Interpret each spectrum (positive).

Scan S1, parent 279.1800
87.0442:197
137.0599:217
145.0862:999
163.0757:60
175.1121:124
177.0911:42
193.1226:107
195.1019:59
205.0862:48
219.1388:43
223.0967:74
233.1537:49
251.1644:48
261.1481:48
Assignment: C13H27O6+; most likely C13H26O6 as [M+H]+. No structure assigned. Estimated probability 0.84. It comes off at 349 s.
Peak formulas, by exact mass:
- 87.0442 C4H7O2+
- 137.0599 C8H9O2+
- 145.0862 C7H13O3+
- 163.0757 C10H11O2+
- 175.1121 C12H15O+
- 177.0911 C11H13O2+
- 193.1226 C12H17O2+ loss of CH10O4
- 195.1019 C11H15O3+ loss of C2H12O3

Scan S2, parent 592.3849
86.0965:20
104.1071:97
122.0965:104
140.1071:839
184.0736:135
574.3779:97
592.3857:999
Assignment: Ion formula probably C33H54NO8+. This scan alone may not settle the call. Estimated probability 0.89. It comes off at 361 s.
Peak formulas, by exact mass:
- 104.1071 C5H14NO+
- 122.0965 C8H12N+
- 140.1071 C8H14NO+
- 184.0736 C9H12O4+•
- 592.3857 C33H54NO8+ precursor

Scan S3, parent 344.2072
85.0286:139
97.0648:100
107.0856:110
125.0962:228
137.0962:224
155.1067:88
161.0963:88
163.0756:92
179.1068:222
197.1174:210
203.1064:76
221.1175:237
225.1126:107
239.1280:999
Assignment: C17H30NO6+; most likely C17H26O6 as [M+NH4]+. No structure assigned. Estimated probability 0.79. It comes off at 357 s.
Peak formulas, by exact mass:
- 85.0286 C4H5O2+
- 97.0648 C6H9O+
- 107.0856 C8H11+
- 125.0962 C8H13O+
- 137.0962 C9H13O+
- 155.1067 C9H15O2+
- 161.0963 C11H13O+
- 163.0756 C10H11O2+
- 179.1068 C11H15O2+
- 197.1174 C11H17O3+
- 225.1126 C12H17O4+
- 239.1280 C13H19O4+

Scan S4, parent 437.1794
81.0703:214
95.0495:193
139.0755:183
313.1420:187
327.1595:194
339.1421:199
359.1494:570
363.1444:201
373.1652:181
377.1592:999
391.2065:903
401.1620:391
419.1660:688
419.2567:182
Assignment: C22H29O9+; most likely C22H28O9 as [M+H]+. No structure assigned. This scan alone may not settle the call. Estimated probability 0.75. It comes off at 331 s.
Peak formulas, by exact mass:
- 81.0703 C6H9+
- 95.0495 C6H7O+
- 139.0755 C8H11O2+
- 327.1595 C20H23O4+
- 359.1494 C20H23O6+ loss of C2H6O3
- 363.1444 C19H23O7+ loss of C3H6O2
- 373.1652 C21H25O6+ loss of CH2O2 + H2O
- 377.1592 C20H25O7+ loss of C2H4O2

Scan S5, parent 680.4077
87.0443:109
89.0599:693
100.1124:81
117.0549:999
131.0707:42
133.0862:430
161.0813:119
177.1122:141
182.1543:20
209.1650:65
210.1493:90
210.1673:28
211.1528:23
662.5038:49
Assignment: Tentatively COC(=O)COCCOCCOCCOCCOCCOCCOCCOCCOCCOCCOCCOCCOCCO (C29H58O16, [M+NH4]+). Class: Carboxylic acids and derivatives. Estimated probability 0.68. It comes off at 322 s.
Candidates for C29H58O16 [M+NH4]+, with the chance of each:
- COC(=O)COCCOCCOCCOCCOCCOCCOCCOCCOCCOCCOCCOCCOCCO, p=0.68
- O=C(O)CCOCCOCCOCCOCCOCCOCCOCCOCCOCCOCCOCCOCCOCCO, p=0.03
- other, p=0.29
Peak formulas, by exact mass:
- 87.0443 C4H7O2+
- 89.0599 C4H9O2+
- 117.0549 C5H9O3+
- 131.0707 C6H11O3+
- 133.0862 C6H13O3+
- 161.0813 C7H13O4+
- 177.1122 C8H17O4+
- 210.1493 C12H20NO2+

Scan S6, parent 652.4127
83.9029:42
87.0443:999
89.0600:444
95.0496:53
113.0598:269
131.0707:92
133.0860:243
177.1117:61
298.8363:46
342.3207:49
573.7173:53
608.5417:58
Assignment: Tentatively HO-PEG14-OH, OCCOCCOCCOCCOCCOCCOCCOCCOCCOCCOCCOCCOCCOCCO (C28H58O15, [M+NH4]+). Class: Organooxygen compounds. Estimated probability 0.68. It comes off at 323 s.
Candidates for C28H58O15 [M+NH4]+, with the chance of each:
- HO-PEG14-OH, OCCOCCOCCOCCOCCOCCOCCOCCOCCOCCOCCOCCOCCOCCO, p=0.68
- other, p=0.32
Peak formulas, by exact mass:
- 87.0443 C4H7O2+
- 89.0600 C4H9O2+
- 95.0496 C6H7O+
- 113.0598 C6H9O2+
- 131.0707 C6H11O3+
- 133.0860 C6H13O3+
- 177.1117 C8H17O4+

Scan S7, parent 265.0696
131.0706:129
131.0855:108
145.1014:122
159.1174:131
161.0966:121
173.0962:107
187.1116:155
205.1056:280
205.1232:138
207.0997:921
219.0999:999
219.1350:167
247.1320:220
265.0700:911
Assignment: Composition C12H10N4NaO2+; not identified further. Another ion of the same compound would help confirm this. It comes off at 316 s.

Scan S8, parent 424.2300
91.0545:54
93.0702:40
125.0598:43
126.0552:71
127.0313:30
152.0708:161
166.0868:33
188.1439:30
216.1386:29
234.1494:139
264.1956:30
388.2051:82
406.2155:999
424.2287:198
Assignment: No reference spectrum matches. No confident formula. Low-mass fragments fit 152.0708 C8H10NO2+, 126.0552 C6H8NO2+, 91.0545 C7H7+. It comes off at 342 s.

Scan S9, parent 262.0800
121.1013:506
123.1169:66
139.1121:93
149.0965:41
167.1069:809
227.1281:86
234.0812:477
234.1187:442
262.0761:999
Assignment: Likely metal adduct ion. Estimated probability 0.65. It comes off at 369 s.

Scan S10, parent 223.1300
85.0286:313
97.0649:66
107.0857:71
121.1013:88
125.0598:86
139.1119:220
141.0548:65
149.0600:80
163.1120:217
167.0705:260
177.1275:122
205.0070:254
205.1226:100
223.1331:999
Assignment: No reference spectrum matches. No confident formula. Low-mass fragments fit 139.1119 C9H15O+, 97.0649 C6H9O+, 85.0286 C4H5O2+. It comes off at 355 s.

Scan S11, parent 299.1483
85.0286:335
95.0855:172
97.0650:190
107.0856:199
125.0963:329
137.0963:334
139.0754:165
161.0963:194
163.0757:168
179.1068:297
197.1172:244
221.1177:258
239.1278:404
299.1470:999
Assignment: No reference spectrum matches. Candidate ion formulas, none certain: C15H23O6+, score 0.86. Top candidate: [M+H]+ of C15H22O6. Assuming C15H23O6+: main product ions: 239.1278 C13H19O4+, 221.1177 C13H17O3+, 197.1172 C11H17O3+, 179.1068 C11H15O2+, 163.0757 C10H11O2+, 161.0963 C11H13O+, 139.0754 C8H11O2+, 137.0963 C9H13O+, 125.0963 C8H13O+, 107.0856 C8H11+, 97.0650 C6H9O+, 95.0855 C7H11+, 85.0286 C4H5O2+. Losses from the precursor: C2H4O2 to 239.1278, C6H10O5 to 137.0963. It comes off at 364 s.

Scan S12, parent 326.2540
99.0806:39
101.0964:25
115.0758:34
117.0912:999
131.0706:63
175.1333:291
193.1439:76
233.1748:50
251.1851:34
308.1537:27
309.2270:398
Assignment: Tentatively PPG (5), CC(O)COC(C)COC(C)COC(C)COC(C)CO or a related isomer (C15H32O6, [M+NH4]+). Estimated probability 0.57. It comes off at 326 s.
Candidates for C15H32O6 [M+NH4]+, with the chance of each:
- PPG (5), CC(O)COC(C)COC(C)COC(C)COC(C)CO, p=0.33
- OCCCOCCCOCCCOCCCOCCCO, p=0.22
- CC(O)COCC(C)OCC(C)OCC(C)OCC(C)O (in silico), p=0.06
- CC(O)COC(C)COCC(C)OCC(C)OCC(C)O, p=0.04
- CC(O)COCC(C)OC(C)COCC(C)OC(C)CO, p=0.03
- other, p=0.32
Peak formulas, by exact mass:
- 117.0912 C6H13O2+
- 131.0706 C6H11O3+
- 175.1333 C9H19O3+
- 193.1439 C9H21O4+
- 233.1748 C12H25O4+ loss of C3H11NO2
- 309.2270 C15H33O6+ loss of NH3

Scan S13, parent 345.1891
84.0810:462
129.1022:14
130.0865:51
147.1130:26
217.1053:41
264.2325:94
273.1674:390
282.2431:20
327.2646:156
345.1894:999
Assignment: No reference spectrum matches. No confident formula. Low-mass fragments fit 147.1130 C6H15N2O2+, 130.0865 C6H12NO2+, 84.0810 C5H10N+. It comes off at 332 s.

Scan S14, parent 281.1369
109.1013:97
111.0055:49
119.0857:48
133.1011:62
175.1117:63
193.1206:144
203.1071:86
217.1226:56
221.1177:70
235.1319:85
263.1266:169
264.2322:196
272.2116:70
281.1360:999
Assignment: Ion formula probably C13H22NaO5+. This scan alone may not settle the call. Estimated probability 0.80. It comes off at 355 s.
Peak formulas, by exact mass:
- 109.1013 C8H13+
- 111.0055 C3H4NaO3+
- 119.0857 C9H11+
- 133.1011 C10H13+
- 175.1117 C12H15O+
- 193.1206 C10H18NaO2+ loss of C3H4O3
- 203.1071 C13H15O2+ loss of H7NaO3
- 221.1177 C13H17O3+ loss of H5NaO2
- 263.1266 C13H20NaO4+ loss of H2O
- 281.1360 C13H22NaO5+ precursor

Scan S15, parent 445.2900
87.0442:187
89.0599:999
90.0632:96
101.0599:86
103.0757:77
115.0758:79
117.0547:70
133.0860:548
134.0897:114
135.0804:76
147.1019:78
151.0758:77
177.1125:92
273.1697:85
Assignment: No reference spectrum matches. No confident formula. Low-mass fragments fit 151.0758 C9H11O2+, 147.1019 C7H15O3+, 135.0804 C9H11O+, 133.0860 C6H13O3+, 117.0547 C5H9O3+, 115.0758 C6H11O2+, 103.0757 C5H11O2+, 101.0599 C5H9O2+, 89.0599 C4H9O2+, 87.0442 C4H7O2+. It comes off at 319 s.

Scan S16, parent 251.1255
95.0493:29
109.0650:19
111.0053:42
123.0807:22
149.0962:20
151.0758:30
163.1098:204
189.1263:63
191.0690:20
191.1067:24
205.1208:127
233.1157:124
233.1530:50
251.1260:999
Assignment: C12H20NaO4+; most likely C12H20O4 as [M+Na]+. No structure assigned. Estimated probability 0.80. It comes off at 314 s.
Peak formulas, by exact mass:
- 95.0493 C6H7O+
- 109.0650 C7H9O+
- 111.0053 C3H4NaO3+
- 123.0807 C8H11O+
- 149.0962 C10H13O+
- 151.0758 C9H11O2+
- 163.1098 C9H16NaO+ loss of C3H4O3
- 189.1263 C11H18NaO+ loss of CH2O3
- 191.0690 C9H12NaO3+ loss of C3H8O
- 191.1067 C12H15O2+ loss of H5NaO2
- 205.1208 C11H18NaO2+ loss of CH2O2
- 233.1157 C12H18NaO3+ loss of H2O
- 251.1260 C12H20NaO4+ precursor

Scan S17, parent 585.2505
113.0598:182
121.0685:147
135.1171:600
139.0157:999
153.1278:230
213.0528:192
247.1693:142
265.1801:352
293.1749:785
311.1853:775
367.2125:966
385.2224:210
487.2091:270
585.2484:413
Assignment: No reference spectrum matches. No confident formula. Low-mass fragments fit 153.1278 C10H17O+, 135.1171 C10H15+, 113.0598 C6H9O2+. It comes off at 342 s.

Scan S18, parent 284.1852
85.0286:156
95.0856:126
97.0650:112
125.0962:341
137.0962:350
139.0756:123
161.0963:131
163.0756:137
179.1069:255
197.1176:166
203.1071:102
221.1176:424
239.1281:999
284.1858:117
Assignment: Ion formula probably C15H26NO4+. This scan alone may not settle the call. Estimated probability 0.57. It comes off at 366 s.
Peak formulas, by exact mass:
- 85.0286 C4H5O2+
- 95.0856 C7H11+
- 97.0650 C6H9O+
- 125.0962 C8H13O+
- 137.0962 C9H13O+
- 139.0756 C8H11O2+
- 179.1069 C11H15O2+
- 197.1176 C11H17O3+ loss of C4H9NO
- 203.1071 C13H15O2+ loss of C2H11NO2
- 221.1176 C13H17O3+ loss of C2H9NO
- 239.1281 C13H19O4+ loss of C2H7N
- 284.1858 C15H26NO4+ precursor

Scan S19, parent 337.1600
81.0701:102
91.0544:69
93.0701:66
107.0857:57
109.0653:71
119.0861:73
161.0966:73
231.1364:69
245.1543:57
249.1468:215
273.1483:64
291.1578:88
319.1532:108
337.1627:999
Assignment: Ion formula probably C16H26NaO6+. Estimated probability 0.74. It comes off at 355 s.
Peak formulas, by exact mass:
- 81.0701 C6H9+
- 91.0544 C7H7+
- 93.0701 C7H9+
- 107.0857 C8H11+
- 109.0653 C7H9O+
- 119.0861 C9H11+
- 161.0966 C11H13O+
- 231.1364 C13H20NaO2+
- 245.1543 C16H21O2+ loss of H5NaO4
- 249.1468 C13H22NaO3+ loss of C3H4O3
- 291.1578 C15H24NaO4+ loss of CH2O2
- 319.1532 C16H24NaO5+ loss of H2O
- 337.1627 C16H26NaO6+ precursor

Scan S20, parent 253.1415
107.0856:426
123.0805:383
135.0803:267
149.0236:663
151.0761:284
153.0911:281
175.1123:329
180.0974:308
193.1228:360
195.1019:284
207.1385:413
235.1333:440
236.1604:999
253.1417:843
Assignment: Ion formula probably C14H21O4+. Estimated probability 0.73. It comes off at 361 s.
Peak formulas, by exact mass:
- 107.0856 C8H11+
- 123.0805 C8H11O+
- 135.0803 C9H11O+
- 151.0761 C9H11O2+
- 153.0911 C9H13O2+
- 175.1123 C12H15O+ loss of C2H6O3
- 193.1228 C12H17O2+ loss of C2H4O2
- 195.1019 C11H15O3+ loss of C3H6O
- 207.1385 C13H19O2+ loss of CH2O2
- 235.1333 C14H19O3+ loss of H2O
- 253.1417 C14H21O4+ precursor

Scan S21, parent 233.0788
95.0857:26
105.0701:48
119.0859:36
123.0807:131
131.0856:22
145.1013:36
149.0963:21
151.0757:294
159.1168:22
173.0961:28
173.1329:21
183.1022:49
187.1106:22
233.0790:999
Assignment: Ion formula probably C11H14NaO4+. Estimated probability 0.50. It comes off at 343 s.
Peak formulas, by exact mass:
- 95.0857 C7H11+
- 105.0701 C8H9+
- 119.0859 C9H11+
- 123.0807 C8H11O+
- 131.0856 C10H11+
- 149.0963 C10H13O+ loss of CHNaO3
- 151.0757 C9H11O2+ loss of C2H3NaO2
- 233.0790 C11H14NaO4+ precursor

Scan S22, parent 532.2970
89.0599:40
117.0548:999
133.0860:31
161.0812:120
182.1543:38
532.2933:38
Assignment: Tentatively COC(=O)COCCOCCOCCOCCOCCOCCOCCOCCOCC(=O)OC or a related isomer (C22H42O13, [M+NH4]+). Estimated probability 0.52. It comes off at 337 s.
Candidates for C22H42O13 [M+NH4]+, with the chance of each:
- COC(=O)COCCOCCOCCOCCOCCOCCOCCOCCOCC(=O)OC, p=0.42
- O=C(O)CCOCCOCCOCCOCCOCCOCCOCCOCCOCCC(=O)O, p=0.26
- other, p=0.32
Peak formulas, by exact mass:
- 89.0599 C4H9O2+
- 117.0548 C5H9O3+
- 161.0812 C7H13O4+
- 532.2933 C22H46NO13+ precursor

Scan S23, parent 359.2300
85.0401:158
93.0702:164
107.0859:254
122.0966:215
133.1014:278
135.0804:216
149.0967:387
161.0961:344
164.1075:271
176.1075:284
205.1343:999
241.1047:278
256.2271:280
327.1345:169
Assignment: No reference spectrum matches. No confident formula. Low-mass fragments fit 164.1075 C10H14NO+, 149.0967 C10H13O+, 135.0804 C9H11O+, 133.1014 C10H13+, 122.0966 C8H12N+, 107.0859 C8H11+, 93.0702 C7H9+, 85.0401 C3H5N2O+. It comes off at 330 s.

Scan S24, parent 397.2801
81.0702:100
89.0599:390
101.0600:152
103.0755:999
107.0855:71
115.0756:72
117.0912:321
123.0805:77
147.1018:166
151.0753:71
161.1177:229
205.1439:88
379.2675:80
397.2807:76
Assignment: C19H41O8+; most likely C19H40O8 as [M+H]+. No structure assigned. Estimated probability 0.87. It comes off at 344 s.
Peak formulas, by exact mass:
- 81.0702 C6H9+
- 89.0599 C4H9O2+
- 101.0600 C5H9O2+
- 103.0755 C5H11O2+
- 107.0855 C8H11+
- 115.0756 C6H11O2+
- 117.0912 C6H13O2+
- 123.0805 C8H11O+
- 147.1018 C7H15O3+
- 151.0753 C9H11O2+
- 161.1177 C8H17O3+
- 205.1439 C10H21O4+
- 397.2807 C19H41O8+ precursor

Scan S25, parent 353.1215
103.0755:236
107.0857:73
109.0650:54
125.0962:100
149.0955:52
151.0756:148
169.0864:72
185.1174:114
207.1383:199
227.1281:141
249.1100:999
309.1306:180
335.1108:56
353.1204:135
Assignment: Ion formula probably C15H22NaO8+. Estimated probability 0.59. It comes off at 344 s.
Peak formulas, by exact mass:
- 103.0755 C5H11O2+
- 107.0857 C8H11+
- 109.0650 C7H9O+
- 125.0962 C8H13O+
- 149.0955 C10H13O+
- 151.0756 C9H11O2+
- 169.0864 C9H13O3+
- 185.1174 C10H17O3+
- 207.1383 C13H19O2+
- 227.1281 C12H19O4+
- 249.1100 C12H18NaO4+
- 309.1306 C14H22NaO6+ loss of CO2
- 335.1108 C15H20NaO7+ loss of H2O
- 353.1204 C15H22NaO8+ precursor

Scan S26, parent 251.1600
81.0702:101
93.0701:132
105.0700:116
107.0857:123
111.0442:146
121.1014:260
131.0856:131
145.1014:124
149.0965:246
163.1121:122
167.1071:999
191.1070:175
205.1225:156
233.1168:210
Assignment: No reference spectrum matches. No confident formula. It comes off at 327 s.

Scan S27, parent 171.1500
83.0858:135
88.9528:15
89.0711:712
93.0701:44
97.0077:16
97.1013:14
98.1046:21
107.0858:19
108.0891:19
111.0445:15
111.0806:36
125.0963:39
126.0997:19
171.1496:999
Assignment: C9H19N2O+; most likely C9H18N2O as [M+H]+. No structure assigned. Estimated probability 0.88. It comes off at 332 s.
Candidates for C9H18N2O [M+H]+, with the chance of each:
- 3-Cyclohexyl-1,1-dimethylurea, CN(C)C(=O)NC1CCCCC1, p=0.24
- 1-Cyclohexyl-3-ethylurea, CCNC(=O)NC1CCCCC1, p=0.05
- other, p=0.71
Peak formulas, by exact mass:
- 83.0858 C6H11+ loss of C3H8N2O
- 89.0711 C3H9N2O+ loss of C6H10
- 93.0701 C7H9+ loss of C2H10N2O
- 111.0806 C7H11O+ loss of C2H8N2
- 125.0963 C8H13O+ loss of CH6N2
- 171.1496 C9H19N2O+ precursor

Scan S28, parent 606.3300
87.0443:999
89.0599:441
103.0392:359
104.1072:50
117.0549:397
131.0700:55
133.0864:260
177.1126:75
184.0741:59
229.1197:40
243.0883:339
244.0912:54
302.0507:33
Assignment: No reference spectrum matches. No confident formula. Low-mass fragments fit 133.0864 C6H13O3+, 117.0549 C5H9O3+, 103.0392 C4H7O3+, 89.0599 C4H9O2+, 87.0443 C4H7O2+. It comes off at 314 s.

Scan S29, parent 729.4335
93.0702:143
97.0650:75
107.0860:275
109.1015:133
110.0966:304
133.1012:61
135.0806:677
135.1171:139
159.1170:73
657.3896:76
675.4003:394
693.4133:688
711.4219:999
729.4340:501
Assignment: C40H61N2O10+; most likely C40H60N2O10 as [M+H]+. No structure assigned. Estimated probability 0.75. It comes off at 337 s.
Peak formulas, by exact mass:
- 93.0702 C7H9+
- 97.0650 C6H9O+
- 107.0860 C8H11+
- 109.1015 C8H13+
- 110.0966 C7H12N+
- 133.1012 C10H13+
- 135.0806 C9H11O+
- 135.1171 C10H15+
- 159.1170 C12H15+
- 657.3896 C40H53N2O6+ loss of H8O4
- 675.4003 C40H55N2O7+ loss of 3 H2O
- 693.4133 C40H57N2O8+ loss of 2 H2O
- 711.4219 C40H59N2O9+ loss of H2O
- 729.4340 C40H61N2O10+ precursor

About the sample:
Organism: Pseudo-nitzschia delicatissima
Mass spectrometer: Q-Exactive
Run details: extract: unfiltered; material: culture dissolved organic matter
Data set: Pseudonitzschia Metabolomes
Tags: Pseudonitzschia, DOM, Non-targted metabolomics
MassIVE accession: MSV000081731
